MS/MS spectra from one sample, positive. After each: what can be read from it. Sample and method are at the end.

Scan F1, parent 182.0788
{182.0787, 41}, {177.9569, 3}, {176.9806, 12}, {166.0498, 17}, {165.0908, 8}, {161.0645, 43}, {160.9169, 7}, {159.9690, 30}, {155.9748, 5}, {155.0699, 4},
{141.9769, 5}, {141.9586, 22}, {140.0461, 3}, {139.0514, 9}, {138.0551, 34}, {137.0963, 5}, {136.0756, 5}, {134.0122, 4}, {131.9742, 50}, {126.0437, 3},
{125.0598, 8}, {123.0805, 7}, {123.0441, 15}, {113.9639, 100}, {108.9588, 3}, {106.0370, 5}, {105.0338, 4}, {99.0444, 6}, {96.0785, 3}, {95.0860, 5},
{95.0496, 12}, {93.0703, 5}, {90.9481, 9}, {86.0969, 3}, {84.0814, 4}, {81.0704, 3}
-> Tentative composition C7H13NNaO3+. This ion alone may not settle the call. Some main peaks are unassigned, so the spectrum may be mixed. Elutes at 1.4 min.

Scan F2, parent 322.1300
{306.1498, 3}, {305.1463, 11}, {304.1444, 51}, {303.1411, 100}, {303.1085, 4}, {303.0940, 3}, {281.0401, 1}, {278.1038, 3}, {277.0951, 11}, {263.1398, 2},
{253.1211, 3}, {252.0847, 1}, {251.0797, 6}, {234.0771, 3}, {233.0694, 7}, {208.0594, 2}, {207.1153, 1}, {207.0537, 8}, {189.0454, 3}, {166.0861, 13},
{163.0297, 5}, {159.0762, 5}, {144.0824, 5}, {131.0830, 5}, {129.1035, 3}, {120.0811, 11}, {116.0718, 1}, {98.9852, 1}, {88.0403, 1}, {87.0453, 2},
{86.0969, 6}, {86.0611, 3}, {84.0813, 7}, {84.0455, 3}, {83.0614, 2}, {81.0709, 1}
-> By mass alone: 120.0811 C8H10N+, 86.0969 C5H12N+, 84.0813 C5H10N+. No formula scored well. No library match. Elutes at 1.5 min.

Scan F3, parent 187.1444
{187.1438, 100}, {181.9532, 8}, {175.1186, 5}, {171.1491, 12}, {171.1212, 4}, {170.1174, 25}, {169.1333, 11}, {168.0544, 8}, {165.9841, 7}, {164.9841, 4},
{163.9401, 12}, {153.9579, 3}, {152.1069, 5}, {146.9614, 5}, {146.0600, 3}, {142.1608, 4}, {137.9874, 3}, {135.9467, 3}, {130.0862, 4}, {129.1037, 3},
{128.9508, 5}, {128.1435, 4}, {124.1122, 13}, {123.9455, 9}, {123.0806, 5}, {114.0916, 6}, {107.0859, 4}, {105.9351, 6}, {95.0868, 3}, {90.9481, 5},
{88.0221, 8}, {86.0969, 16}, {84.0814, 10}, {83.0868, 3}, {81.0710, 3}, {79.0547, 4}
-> Tentative composition C9H19N2O2+. Elutes at 1.4 min.

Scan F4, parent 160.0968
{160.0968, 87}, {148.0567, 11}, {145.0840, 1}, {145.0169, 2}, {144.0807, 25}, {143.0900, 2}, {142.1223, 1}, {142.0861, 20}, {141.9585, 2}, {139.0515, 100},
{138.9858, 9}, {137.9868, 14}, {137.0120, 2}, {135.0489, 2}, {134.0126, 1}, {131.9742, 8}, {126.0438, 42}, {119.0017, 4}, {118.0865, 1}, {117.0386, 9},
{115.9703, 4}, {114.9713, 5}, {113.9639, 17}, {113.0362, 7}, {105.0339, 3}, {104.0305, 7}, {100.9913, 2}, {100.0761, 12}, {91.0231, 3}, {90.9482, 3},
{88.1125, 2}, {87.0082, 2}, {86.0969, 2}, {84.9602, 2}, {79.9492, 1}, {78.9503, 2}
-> Tentative composition C7H14NO3+. Some main peaks are unassigned, so the spectrum may be mixed. Elutes at 1.4 min.

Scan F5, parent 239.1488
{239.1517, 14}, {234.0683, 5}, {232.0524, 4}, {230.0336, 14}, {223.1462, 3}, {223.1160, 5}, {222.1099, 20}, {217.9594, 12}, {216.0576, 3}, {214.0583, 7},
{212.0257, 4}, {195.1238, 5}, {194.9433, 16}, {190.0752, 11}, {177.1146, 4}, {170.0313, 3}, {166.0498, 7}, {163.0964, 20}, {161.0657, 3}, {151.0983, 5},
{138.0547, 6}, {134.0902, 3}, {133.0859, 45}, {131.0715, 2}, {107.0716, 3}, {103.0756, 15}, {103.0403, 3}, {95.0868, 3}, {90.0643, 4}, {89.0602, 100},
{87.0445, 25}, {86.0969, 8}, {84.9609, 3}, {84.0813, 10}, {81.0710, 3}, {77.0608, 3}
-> [M+H]+ of C10H22O6; a weak lead is pentaethylene glycol, OCCOCCOCCOCCOCCO or something close to it. Elutes at 1.4 min.
Chance of each structure for C10H22O6 [M+H]+: pentaethylene glycol, OCCOCCOCCOCCOCCO 0.43 | other 0.57
Assigned peaks: 87.0445: C4H7O2+ loss of C6H16O4 | 89.0602: C4H9O2+ loss of C6H14O4 | 103.0756: C5H11O2+ loss of C5H12O4 | 163.0964: C7H15O4+ loss of C3H8O2 | 195.1238: C8H19O5+ loss of C2H4O | 239.1517: C10H23O6+ precursor

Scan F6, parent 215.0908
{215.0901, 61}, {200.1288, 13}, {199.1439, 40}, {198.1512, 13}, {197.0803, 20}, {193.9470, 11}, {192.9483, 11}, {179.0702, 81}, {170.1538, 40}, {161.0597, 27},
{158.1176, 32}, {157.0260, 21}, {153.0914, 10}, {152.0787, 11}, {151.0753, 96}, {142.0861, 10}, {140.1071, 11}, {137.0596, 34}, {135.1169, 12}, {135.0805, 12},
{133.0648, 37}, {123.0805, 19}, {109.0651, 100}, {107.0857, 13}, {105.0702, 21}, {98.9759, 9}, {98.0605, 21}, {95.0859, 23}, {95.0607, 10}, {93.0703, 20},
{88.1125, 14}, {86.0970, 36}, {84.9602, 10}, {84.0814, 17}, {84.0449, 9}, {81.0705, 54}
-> Losses from the precursor: H2O to 197.0803, 2 H2O to 179.0702, 3 H2O to 161.0597, CH2O2 + H2O to 151.0753. By mass alone: 107.0857 C8H11+, 105.0702 C8H9+, 98.0605 C5H8NO+, 95.0859 C7H11+, 95.0607 C5H7N2+, 93.0703 C7H9+, 84.0814 C5H10N+, 84.0449 C4H6NO+, 81.0705 C6H9+. Commonly read as 84.0814 (lysine or pipecolate immonium), though other structures fit. No formula scored well. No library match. Elutes at 1.5 min.

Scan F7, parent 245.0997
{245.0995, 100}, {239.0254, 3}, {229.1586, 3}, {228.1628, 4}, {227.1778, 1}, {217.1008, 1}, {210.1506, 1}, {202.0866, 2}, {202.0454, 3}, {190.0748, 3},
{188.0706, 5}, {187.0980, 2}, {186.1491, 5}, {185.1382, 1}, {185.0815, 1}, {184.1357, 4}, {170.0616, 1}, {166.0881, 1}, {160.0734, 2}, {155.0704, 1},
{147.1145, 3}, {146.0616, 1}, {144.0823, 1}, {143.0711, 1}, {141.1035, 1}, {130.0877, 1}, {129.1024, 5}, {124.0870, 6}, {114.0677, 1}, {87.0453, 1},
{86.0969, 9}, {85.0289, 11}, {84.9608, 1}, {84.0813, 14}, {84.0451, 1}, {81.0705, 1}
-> By mass alone: 86.0969 C5H12N+, 84.0813 C5H10N+, 81.0705 C6H9+. Commonly read as 86.0969 (leucine or isoleucine immonium), 84.0813 (lysine or pipecolate immonium), though other structures fit. No formula scored well. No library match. Elutes at 1.4 min.

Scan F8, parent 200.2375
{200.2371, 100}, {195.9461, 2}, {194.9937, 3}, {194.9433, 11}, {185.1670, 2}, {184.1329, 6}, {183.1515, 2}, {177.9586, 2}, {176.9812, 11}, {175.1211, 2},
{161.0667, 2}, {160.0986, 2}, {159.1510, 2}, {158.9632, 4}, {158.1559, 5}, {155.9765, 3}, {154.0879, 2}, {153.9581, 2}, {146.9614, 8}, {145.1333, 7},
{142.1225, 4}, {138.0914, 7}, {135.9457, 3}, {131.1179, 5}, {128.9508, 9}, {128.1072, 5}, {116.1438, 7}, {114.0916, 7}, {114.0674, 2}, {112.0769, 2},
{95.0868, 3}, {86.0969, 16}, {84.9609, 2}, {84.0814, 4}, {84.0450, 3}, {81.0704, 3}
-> Reads as inorganic or metal-containing ion. This scan alone may not settle the call. Elutes at 1.4 min.

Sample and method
Species: Homo sapiens
Acquired on: Q Exactive
Preparation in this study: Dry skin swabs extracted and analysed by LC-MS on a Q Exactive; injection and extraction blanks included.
Sample: material: skin swab, left hip (dry swab); time: 12 days since placement; clinical group: post rupture
Dataset: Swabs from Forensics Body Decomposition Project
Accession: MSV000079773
